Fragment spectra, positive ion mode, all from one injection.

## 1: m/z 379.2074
110.0719 4 | 112.0874 10 | 154.0988 8 | 157.1078 8 C6H13N4O+ | 166.0512 6 C11H6N2+• | 169.1078 16 C7H13N4O+ | 197.1032 9 | 214.1277 6 C8H16N5O2+ | 215.1114 22 | 223.1040 6 | 232.1392 43 C8H18N5O3+ | 233.1387 5 C12H17N4O+ | 235.1198 4 | 320.1590 5 C16H22N3O4+ (loss of CH5N3) | 345.1557 4 | 362.1801 28 C17H24N5O4+ (loss of NH3) | 363.1842 5 | 379.2066 100 C17H27N6O4+ precursor
Annotation: [M+H]+ of C17H26N6O4; probably Arg-Gly-Phe, NC(N)=NCCCC(N)C(=O)NCC(=O)NC(Cc1ccccc1)C(=O)O or a near isomer. Likely class: Polypeptides. Eluted at 2.3 min.
Possible structures for C17H26N6O4 [M+H]+ (probability): Arg-Gly-Phe, NC(N)=NCCCC(N)C(=O)NCC(=O)NC(Cc1ccccc1)C(=O)O (0.71) | something else (0.29)

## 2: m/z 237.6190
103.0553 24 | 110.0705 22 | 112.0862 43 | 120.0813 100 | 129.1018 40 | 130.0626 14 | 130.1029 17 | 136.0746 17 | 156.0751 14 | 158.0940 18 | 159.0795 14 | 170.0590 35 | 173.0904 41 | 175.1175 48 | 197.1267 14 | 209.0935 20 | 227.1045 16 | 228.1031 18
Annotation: No confident formula. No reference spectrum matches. Eluted at 2.3 min.

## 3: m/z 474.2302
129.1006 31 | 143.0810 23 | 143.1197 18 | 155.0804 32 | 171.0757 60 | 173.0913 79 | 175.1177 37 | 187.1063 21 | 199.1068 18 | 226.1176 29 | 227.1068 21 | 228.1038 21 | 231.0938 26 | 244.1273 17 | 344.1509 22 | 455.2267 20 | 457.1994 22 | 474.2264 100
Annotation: By mass alone: 173.0913 C7H13N2O3+, 171.0757 C7H11N2O3+, 155.0804 C7H11N2O2+, 143.0810 C6H11N2O2+. No confident formula. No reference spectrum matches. Eluted at 2.3 min.

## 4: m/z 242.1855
96.0797 4 | 110.0708 5 C5H8N3+ | 112.0748 15 C6H10NO+ | 113.0337 8 C4H5N2O2+ | 113.1072 20 C6H13N2+ | 124.0760 5 | 129.1013 6 C6H13N2O+ | 141.1022 43 C7H13N2O+ | 152.1429 29 C10H18N+ (loss of C2H6N2O2) | 153.1438 5 | 169.0938 4 | 170.1047 9 | 180.1380 7 C11H18NO+ (loss of CH6N2O) | 197.1640 56 C11H21N2O+ (loss of CH3NO) | 198.1653 9 | 225.1588 100 C12H21N2O2+ (loss of NH3) | 226.1617 17 | 242.1852 11 C12H24N3O2+ precursor
Annotation: Ion C12H24N3O2+, likely [M+H]+ of C12H23N3O2; structure open. Eluted at 2.4 min.
Possible structures for C12H23N3O2 [M+H]+ (probability): 3-(4-aminobutyl)-6-(2-methylpropyl)piperazine-2,5-dione, CC(C)CC1NC(=O)C(CCCCN)NC1=O (0.25) | 3-(4-aminobutyl)-6-[(2S)-butan-2-yl]piperazine-2,5-dione, CCC(C)C1NC(=O)C(CCCCN)NC1=O (in silico) (0.06) | something else (0.69)

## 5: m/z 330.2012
110.0704 20 C5H8N3+ | 115.0890 10 | 120.0793 10 C8H10N+ | 123.0546 13 C6H7N2O+ | 129.1022 23 C6H13N2O+ | 136.0709 29 C3H10N3O3+ | 155.0797 9 C7H11N2O2+ | 156.0784 12 | 171.0732 14 | 175.1168 17 | 183.1476 100 C10H19N2O+ | 187.1037 12 | 190.0828 10 | 200.1038 15 | 201.0879 10 | 211.1435 27 C11H19N2O2+ | 233.1492 10 C10H21N2O4+ (loss of C5H7NO) | 301.1141 10
Annotation: Ion formula probably C15H28N3O5+. Eluted at 2.4 min.

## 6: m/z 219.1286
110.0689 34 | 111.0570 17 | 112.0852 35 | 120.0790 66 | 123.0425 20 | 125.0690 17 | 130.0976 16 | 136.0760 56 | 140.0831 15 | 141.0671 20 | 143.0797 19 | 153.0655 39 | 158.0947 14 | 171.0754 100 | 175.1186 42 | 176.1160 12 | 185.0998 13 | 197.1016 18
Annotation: No confident formula. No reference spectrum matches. Eluted at 2.4 min.

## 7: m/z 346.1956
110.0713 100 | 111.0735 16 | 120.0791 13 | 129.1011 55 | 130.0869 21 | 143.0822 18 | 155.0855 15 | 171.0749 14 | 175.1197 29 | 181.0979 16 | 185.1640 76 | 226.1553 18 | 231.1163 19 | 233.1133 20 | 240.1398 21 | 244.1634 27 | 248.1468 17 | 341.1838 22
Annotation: By mass alone: 171.0749 C7H11N2O3+. Candidate ion formulas, none certain: C15H28N3O6+ (43% of fragment height). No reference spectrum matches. Eluted at 2.4 min.

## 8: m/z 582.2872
155.0803 10 C7H11N2O2+ | 171.0749 10 C7H11N2O3+ | 187.1073 31 C8H15N2O3+ | 188.1102 7 | 203.1007 6 C8H15N2O4+ | 211.1059 5 C10H15N2O3+ | 226.1178 13 C10H16N3O3+ | 244.1278 10 C10H18N3O4+ | 244.1654 8 | 268.1279 23 | 339.1652 7 C15H23N4O5+ | 357.1758 35 C15H25N4O6+ | 396.1840 8 C17H26N5O6+ | 414.2308 11 C18H32N5O6+ | 454.2292 100 | 455.2332 21 | 511.2519 5 | 582.2903 12 C25H40N7O9+ precursor
Annotation: Ion C25H40N7O9+, likely [M+H]+ of C25H39N7O9; structure open. Eluted at 2.4 min.
Possible structures for C25H39N7O9 [M+H]+ (probability): CC(N)C(=O)NCC(=O)N1CCCC1C(=O)N1CC(O)CC1C(=O)NCC(=O)N1CCCC1C(=O)NC(C)C(=O)O (in silico) (0.16) | something else (0.84)

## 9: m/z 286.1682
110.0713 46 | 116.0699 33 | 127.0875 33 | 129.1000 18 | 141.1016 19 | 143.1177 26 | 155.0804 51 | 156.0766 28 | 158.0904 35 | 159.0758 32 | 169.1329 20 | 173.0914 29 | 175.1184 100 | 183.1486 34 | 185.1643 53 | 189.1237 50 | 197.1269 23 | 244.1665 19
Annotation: By mass alone: 169.1329 C9H17N2O+, 143.1177 C7H15N2O+, 141.1016 C7H13N2O+. No confident formula. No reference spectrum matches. Eluted at 2.4 min.

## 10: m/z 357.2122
115.0886 2 | 129.1019 14 C6H13N2O+ | 130.0491 15 C5H8NO3+ | 147.0754 42 C5H11N2O3+ | 183.1484 7 C10H19N2O+ | 185.1053 2 | 195.1121 2 | 198.1243 2 | 211.1453 4 | 222.1246 2 | 226.1171 2 | 227.1011 11 C10H15N2O4+ | 240.1348 5 | 244.1285 100 C10H18N3O4+ | 245.1310 11 | 246.1340 2 | 258.1451 2 | 357.2146 3 C16H29N4O5+ precursor
Annotation: [M+H]+ of C16H28N4O5; a weak lead is Ile-Pro-Gln, CCC(C)C(N)C(=O)N1CCCC1C(=O)NC(CCC(N)=O)C(=O)O or something close to it. Eluted at 2.5 min.
Possible structures for C16H28N4O5 [M+H]+ (probability): Ile-Pro-Gln, CCC(C)C(N)C(=O)N1CCCC1C(=O)NC(CCC(N)=O)C(=O)O (0.38) | Leu-Pro-Gln, CC(C)CC(N)C(=O)N1CCCC1C(=O)NC(CCC(N)=O)C(=O)O (0.20) | something else (0.42)

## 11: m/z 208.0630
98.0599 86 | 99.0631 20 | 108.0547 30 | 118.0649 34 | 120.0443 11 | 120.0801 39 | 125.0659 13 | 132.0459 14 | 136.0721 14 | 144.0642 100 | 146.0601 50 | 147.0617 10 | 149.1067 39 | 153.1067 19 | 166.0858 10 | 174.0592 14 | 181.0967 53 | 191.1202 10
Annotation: Ion formula probably C7H14NO4S+. A better scan would help confirm this. Eluted at 2.6 min.

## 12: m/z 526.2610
110.0704 63 C5H8N3+ | 127.0862 6 C6H11N2O+ | 156.0790 5 C11H10N+ | 181.1071 6 C8H13N4O+ | 185.1651 5 | 187.0718 7 C8H7N6+ | 209.1024 18 C9H13N4O2+ | 227.1131 100 C9H15N4O3+ | 228.1176 14 | 244.1655 17 | 245.1664 6 | 247.1119 7 | 341.2174 26 C16H29N4O4+ | 391.2091 7 | 409.2174 5 C18H29N6O5+ | 437.2123 8 C19H29N6O6+ (loss of C3H7NO2) | 508.2460 9 | 526.2625 22
Annotation: [M+H]+ of C22H35N7O8; a weak lead is CC(C)CC(NC(=O)CNC(=O)C(N)CCC(=O)O)C(=O)NC(Cc1cnc[nH]1)C(=O)NC(C)C(=O)O or something close to it. Likely class: Polypeptides. Eluted at 2.6 min.
Possible structures for C22H35N7O8 [M+H]+ (probability): CC(C)CC(NC(=O)CNC(=O)C(N)CCC(=O)O)C(=O)NC(Cc1cnc[nH]1)C(=O)NC(C)C(=O)O (0.24) | CCC(C)C(NC(=O)CNC(=O)C(N)CCC(=O)O)C(=O)NC(Cc1cnc[nH]1)C(=O)NC(C)C(=O)O (in silico) (0.03) | something else (0.73)

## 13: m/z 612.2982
120.0781 4 | 127.0869 9 C6H11N2O+ | 155.0797 11 | 159.0787 4 C11H11O+ | 166.0858 5 C9H12NO2+ | 171.0784 5 | 187.1067 38 C8H15N2O3+ | 244.1303 14 C13H16N4O+• | 256.1295 15 C12H14N7+ | 268.1287 18 | 325.1539 5 C19H21N2O3+ | 357.1754 47 C15H25N4O6+ | 358.1795 7 | 426.1987 10 C23H28N3O5+ | 454.2287 100 | 455.2340 24 | 511.2512 7 | 612.3027 16
Annotation: Ion formula probably C26H42N7O10+. Eluted at 2.6 min.

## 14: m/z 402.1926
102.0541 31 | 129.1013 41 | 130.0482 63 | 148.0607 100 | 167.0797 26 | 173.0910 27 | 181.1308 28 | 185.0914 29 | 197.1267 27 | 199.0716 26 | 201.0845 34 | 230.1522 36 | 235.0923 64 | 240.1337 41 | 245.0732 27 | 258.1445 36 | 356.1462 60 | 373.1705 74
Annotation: By mass alone: 173.0910 C7H13N2O3+, 148.0607 C6H6N5+, 129.1013 C6H13N2O+, 102.0541 C4H8NO2+. No confident formula. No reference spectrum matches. Eluted at 2.6 min.

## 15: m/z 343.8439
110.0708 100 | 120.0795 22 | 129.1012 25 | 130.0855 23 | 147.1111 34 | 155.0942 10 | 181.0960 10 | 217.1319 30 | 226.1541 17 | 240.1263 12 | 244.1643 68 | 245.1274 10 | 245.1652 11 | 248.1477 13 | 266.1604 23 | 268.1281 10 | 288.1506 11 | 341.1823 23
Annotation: By mass alone: 130.0855 C6H12NO2+, 120.0795 C8H10N+, 110.0708 C5H8N3+. Possible markers: 120.0795 (phenylalanine immonium), 110.0708 (histidine immonium). No confident formula. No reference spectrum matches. Eluted at 2.7 min.

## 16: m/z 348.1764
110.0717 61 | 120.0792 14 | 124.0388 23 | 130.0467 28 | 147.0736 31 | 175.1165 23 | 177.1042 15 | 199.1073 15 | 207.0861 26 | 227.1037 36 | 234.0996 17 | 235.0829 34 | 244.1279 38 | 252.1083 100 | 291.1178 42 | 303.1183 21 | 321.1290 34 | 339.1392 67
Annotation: Mass differences fit C2H7N to 303.1183. By mass alone: 124.0388 C6H6NO2+. No confident formula. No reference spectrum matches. Eluted at 2.8 min.

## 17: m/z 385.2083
110.0711 16 C5H8N3+ | 112.0851 7 | 127.0856 22 C6H11N2O+ | 129.0998 5 | 141.1004 6 | 143.0807 22 C6H11N2O2+ | 155.0789 21 | 169.1347 10 | 171.0758 24 C7H11N2O3+ | 175.1212 7 C11H15N2+ | 183.1463 10 | 211.1536 19 C10H19N4O+ | 215.1373 100 C10H19N2O3+ | 216.1441 10 | 231.1232 22 C14H17NO2+• | 272.1612 22 | 274.1873 7 | 385.2130 5
Annotation: Ion formula probably C17H29N4O6+. Eluted at 2.8 min.

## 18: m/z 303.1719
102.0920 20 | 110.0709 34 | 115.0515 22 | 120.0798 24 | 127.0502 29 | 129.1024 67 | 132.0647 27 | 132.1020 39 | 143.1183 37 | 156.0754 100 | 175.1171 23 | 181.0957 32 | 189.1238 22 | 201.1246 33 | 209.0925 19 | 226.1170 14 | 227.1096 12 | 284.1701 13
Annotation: By mass alone: 132.0647 C5H10NO3+. No confident formula. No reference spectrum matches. Eluted at 2.8 min.

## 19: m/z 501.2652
127.0861 8 C6H11N2O+ | 145.0961 8 C6H13N2O2+ | 153.0656 12 C7H9N2O2+ | 171.0759 14 C7H11N2O3+ | 173.0915 13 C7H13N2O3+ | 185.0907 9 C8H13N2O3+ | 187.1063 100 C8H15N2O3+ | 188.1030 45 | 198.0862 98 C8H12N3O3+ | 199.0878 8 | 202.1199 7 | 212.1014 9 C9H14N3O3+ | 216.0973 42 C8H14N3O4+ | 238.1200 10 C14H14N4+• | 269.1588 9 | 297.1545 19 C13H21N4O4+ | 315.1672 8 | 501.2710 8
Annotation: Ion formula probably C21H37N6O8+. Eluted at 2.8 min.

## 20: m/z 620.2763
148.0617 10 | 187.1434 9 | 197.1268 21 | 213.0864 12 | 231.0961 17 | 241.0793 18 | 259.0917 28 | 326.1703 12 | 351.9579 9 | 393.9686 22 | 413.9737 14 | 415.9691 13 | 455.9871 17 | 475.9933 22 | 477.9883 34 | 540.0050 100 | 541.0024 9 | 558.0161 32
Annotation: Ion C25H42N5O13+, likely [M+H]+ of C25H41N5O13; structure open. Some main peaks are unassigned, so the spectrum may be mixed. Eluted at 2.8 min.

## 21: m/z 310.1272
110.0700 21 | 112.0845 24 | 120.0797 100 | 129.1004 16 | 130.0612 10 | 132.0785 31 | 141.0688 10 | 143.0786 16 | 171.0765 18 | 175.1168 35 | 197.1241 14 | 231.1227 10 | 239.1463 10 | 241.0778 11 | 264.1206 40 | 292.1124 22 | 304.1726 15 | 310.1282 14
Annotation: Ion formula probably C15H20NO6+. A better scan would help confirm this. Eluted at 2.8 min.

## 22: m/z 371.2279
110.0694 7 | 112.0879 8 | 127.0865 13 C6H11N2O+ | 129.0651 19 C5H9N2O2+ | 129.1026 25 | 130.0869 23 | 143.1171 6 C7H15N2O+ | 147.1114 40 C6H15N2O2+ | 155.0799 11 C7H11N2O2+ | 171.0764 7 C7H11N2O3+ | 197.1271 100 C10H17N2O2+ | 198.1326 6 | 203.1035 12 C11H13N3O+• | 217.1152 7 | 242.1123 9 C10H16N3O4+ | 260.1243 16 | 260.1955 8 C12H26N3O3+ | 371.2243 33 C17H31N4O5+ precursor
Annotation: Ion C17H31N4O5+, likely [M+H]+ of C17H30N4O5; structure open. Eluted at 2.9 min.
Possible structures for C17H30N4O5 [M+H]+ (probability): Pyroglutamylisoleucyllysine, CCC(C)C(NC(=O)C1CCC(=O)N1)C(=O)NC(CCCCN)C(=O)O (0.11) | PyroGlu-Leu-Lys, CC(C)CC(NC(=O)C1CCC(=O)N1)C(=O)NC(CCCCN)C(=O)O (0.11) | something else (0.78)

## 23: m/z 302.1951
102.0912 100 C5H12NO+ | 103.0945 8 | 110.0701 24 | 123.1156 31 C9H15+ | 127.0489 14 | 129.1023 13 | 132.0997 9 | 143.1154 8 | 156.0764 28 | 181.0961 12 | 183.1483 24 | 187.1065 9 | 189.1239 8 | 201.1210 8 | 209.0907 8 | 239.1462 8 | 241.1350 8 | 302.1948 100 C15H28NO5+ precursor
Annotation: Ion formula probably C15H28NO5+. Eluted at 2.9 min.
Possible structures for C15H27NO5 [M+H]+ (probability): CCON1C(C)(C)CC(OC(=O)CCC(=O)O)CC1(C)C (0.05) | CC1(C)CC(OC(=O)CCC(=O)O)CC(C)(C)N1CCO (0.05) | something else (0.90)

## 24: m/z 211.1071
98.0597 38 C5H8NO+ | 99.0630 3 | 108.0532 3 | 110.0734 6 | 112.0287 1 | 114.0546 46 C5H8NO2+ (loss of C5H7NO) | 115.0592 4 | 122.0704 4 | 125.0707 9 C6H9N2O+ (loss of C4H6O2) | 138.1254 2 | 140.0815 1 | 140.1449 2 | 154.0732 4 | 165.1052 2 | 167.1176 2 C9H15N2O+ (loss of CO2) | 174.1356 3 | 183.1467 4 | 211.1065 100 C10H15N2O3+ precursor
Annotation: Ion C10H15N2O3+, likely [M+H]+ of C10H14N2O3; structure open. A better scan would help confirm this. Eluted at 2.9 min.

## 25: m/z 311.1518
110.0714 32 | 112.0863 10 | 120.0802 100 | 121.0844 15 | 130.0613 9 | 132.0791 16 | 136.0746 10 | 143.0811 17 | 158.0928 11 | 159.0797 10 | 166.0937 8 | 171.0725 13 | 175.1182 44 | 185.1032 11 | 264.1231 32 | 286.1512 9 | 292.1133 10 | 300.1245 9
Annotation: By mass alone: 143.0811 C6H11N2O2+, 136.0746 C8H10NO+, 120.0802 C8H10N+, 112.0863 C5H10N3+. Possible markers: 120.0802 (phenylalanine immonium). No confident formula. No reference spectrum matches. Eluted at 2.9 min.

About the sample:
Organism: Cutibacterium acnes
Instrument: maXis
Preparation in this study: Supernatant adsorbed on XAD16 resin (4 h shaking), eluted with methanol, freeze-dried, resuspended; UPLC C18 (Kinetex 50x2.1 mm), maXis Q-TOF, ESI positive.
Sample metadata: method: C18 reversed phase, ESI positive, maXis Q-TOF; medium: BHI liquid medium; setting: anaerobic culture; strain: KPA171202; material: culture supernatant XAD16 extract; treatment: monoculture
Study: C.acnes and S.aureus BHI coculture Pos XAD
